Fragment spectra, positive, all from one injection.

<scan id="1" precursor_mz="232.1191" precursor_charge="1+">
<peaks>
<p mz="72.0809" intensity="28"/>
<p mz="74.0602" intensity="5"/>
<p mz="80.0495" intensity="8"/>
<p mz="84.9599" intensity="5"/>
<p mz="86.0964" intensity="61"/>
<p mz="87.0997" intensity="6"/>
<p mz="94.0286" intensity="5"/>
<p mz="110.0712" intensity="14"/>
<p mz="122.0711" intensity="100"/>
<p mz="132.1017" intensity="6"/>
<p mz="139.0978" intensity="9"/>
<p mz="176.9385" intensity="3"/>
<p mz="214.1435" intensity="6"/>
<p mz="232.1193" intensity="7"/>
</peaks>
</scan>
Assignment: Tentatively Nc1ncc(C=CCNC(=O)c2ccc[nH]2)[nH]1 (C11H13N5O, [M+H]+). Estimated probability 0.51. Eluted at 0.9 min.
Chance of each structure for C11H13N5O [M+H]+: Nc1ncc(C=CCNC(=O)c2ccc[nH]2)[nH]1 (51%) | other (49%)
Peaks: 232.1193 C11H14N5O+ (precursor) | 139.0978 C6H11N4+ (loss of C5H3NO) | 122.0711 C6H8N3+ | 110.0712 C5H8N3+ | 94.0286 C5H4NO+ | 80.0495 C5H6N+ | 74.0602 C3H8NO+ | 72.0809 C4H10N+

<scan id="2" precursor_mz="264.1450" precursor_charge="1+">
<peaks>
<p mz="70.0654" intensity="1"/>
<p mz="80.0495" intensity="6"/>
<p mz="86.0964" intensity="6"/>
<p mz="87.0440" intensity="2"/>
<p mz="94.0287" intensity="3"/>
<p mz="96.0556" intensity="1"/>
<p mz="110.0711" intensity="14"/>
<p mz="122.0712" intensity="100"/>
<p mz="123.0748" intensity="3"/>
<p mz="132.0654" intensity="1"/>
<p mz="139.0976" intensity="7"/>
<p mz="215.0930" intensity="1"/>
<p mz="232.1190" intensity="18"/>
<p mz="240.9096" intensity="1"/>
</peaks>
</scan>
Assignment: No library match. Ranked ion formulas (unconfirmed): C12H18N5O2+ (89% of fragment height). If C12H18N5O2+: main product ions: 232.1190 C11H14N5O+, 139.0976 C6H11N4+, 122.0712 C6H8N3+, 110.0711 C5H8N3+, 86.0964 C5H12N+, 80.0495 C5H6N+. Precursor loses CH4O to 232.1190. Eluted at 1.0 min.

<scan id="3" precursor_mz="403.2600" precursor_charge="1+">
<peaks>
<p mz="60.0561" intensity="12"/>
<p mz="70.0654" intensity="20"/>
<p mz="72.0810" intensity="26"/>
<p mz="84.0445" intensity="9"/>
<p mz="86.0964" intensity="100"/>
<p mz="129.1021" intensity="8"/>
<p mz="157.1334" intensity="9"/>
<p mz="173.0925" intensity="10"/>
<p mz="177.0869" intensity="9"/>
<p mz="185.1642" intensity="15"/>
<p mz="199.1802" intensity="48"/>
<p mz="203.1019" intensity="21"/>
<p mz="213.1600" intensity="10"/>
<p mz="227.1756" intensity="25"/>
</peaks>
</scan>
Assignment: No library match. Ranked ion formulas (unconfirmed): C23H35N2O4+ (95% of fragment height). By mass alone: 157.1334 C8H17N2O+, 129.1021 C6H13N2O+, 86.0964 C5H12N+, 84.0445 C4H6NO+, 72.0810 C4H10N+, 70.0654 C4H8N+. Possible markers: 86.0964 (leucine or isoleucine immonium), 70.0654 (proline immonium). Eluted at 1.0 min.

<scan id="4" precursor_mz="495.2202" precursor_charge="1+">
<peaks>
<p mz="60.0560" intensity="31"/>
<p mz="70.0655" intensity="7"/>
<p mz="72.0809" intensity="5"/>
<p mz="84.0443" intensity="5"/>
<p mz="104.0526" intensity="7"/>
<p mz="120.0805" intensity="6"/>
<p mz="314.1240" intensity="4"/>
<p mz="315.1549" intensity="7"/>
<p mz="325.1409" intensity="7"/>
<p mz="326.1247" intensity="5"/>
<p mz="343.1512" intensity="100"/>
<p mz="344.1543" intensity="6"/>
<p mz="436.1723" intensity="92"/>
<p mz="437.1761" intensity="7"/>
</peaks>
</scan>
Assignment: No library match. Ranked ion formulas (unconfirmed): C19H36N4O9P+ (83% of fragment height). By mass alone: 120.0805 C8H10N+, 70.0655 C4H8N+. Eluted at 1.1 min.

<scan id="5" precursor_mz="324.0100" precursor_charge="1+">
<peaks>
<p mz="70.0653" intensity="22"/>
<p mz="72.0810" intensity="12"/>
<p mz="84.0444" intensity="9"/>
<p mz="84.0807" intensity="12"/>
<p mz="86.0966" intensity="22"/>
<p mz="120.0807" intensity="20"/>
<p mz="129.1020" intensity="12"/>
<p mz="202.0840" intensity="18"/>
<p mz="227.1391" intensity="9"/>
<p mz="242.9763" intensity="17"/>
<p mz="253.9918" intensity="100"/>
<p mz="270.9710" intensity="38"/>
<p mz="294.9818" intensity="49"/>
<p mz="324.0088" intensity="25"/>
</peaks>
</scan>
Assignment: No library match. No confident formula. By mass alone: 120.0807 C8H10N+, 86.0966 C5H12N+, 84.0807 C5H10N+, 84.0444 C4H6NO+, 72.0810 C4H10N+, 70.0653 C4H8N+. Possible markers: 120.0807 (phenylalanine immonium), 86.0966 (leucine or isoleucine immonium), 70.0653 (proline immonium). Eluted at 1.1 min.

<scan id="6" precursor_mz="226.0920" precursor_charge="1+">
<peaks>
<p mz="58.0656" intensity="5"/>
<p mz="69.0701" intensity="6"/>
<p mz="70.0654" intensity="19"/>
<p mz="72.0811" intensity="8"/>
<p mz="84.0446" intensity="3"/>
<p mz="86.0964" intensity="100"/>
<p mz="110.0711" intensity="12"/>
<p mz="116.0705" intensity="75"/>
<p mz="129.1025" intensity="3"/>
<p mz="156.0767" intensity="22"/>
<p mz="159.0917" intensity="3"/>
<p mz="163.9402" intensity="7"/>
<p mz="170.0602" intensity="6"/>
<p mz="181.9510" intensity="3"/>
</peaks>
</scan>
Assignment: Ion formula C7H16NO7+; adduct and structure open. A better scan would help confirm this. Estimated probability 0.95. Eluted at 1.1 min.
Peaks: 69.0701 C5H9+

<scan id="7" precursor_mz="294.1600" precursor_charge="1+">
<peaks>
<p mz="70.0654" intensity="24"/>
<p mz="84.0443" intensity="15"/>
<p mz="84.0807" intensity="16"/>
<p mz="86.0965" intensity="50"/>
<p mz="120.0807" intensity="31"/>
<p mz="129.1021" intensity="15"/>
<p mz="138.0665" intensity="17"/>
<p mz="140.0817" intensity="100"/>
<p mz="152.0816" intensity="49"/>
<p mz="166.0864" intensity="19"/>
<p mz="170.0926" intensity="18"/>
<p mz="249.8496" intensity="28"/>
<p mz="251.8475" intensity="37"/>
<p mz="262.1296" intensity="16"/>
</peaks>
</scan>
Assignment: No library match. Ranked ion formulas (unconfirmed): C18H20N3O+ (57% of fragment height). By mass alone: 129.1021 C6H13N2O+, 120.0807 C8H10N+, 86.0965 C5H12N+, 84.0807 C5H10N+, 84.0443 C4H6NO+, 70.0654 C4H8N+. Possible markers: 120.0807 (phenylalanine immonium), 86.0965 (leucine or isoleucine immonium), 84.0807 (lysine or pipecolate immonium). Eluted at 1.1 min.

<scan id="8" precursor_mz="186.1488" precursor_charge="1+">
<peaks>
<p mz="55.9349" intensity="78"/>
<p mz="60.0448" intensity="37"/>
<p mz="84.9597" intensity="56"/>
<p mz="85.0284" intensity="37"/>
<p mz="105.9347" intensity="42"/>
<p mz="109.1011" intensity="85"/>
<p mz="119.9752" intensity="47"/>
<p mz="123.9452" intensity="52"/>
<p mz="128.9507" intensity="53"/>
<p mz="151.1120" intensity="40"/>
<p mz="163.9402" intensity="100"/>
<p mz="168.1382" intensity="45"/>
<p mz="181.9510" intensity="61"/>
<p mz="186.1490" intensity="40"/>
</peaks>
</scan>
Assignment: Tentative composition C10H20NO2+. Some main peaks are unassigned, so the spectrum may be mixed. Eluted at 1.2 min.

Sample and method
Source given for the study: environmental samples
Instrument: Q Exactive
Preparation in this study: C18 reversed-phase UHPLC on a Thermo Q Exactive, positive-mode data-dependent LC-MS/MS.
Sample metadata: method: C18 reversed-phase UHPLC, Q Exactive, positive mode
Data set: EMP 500 Metabolomics
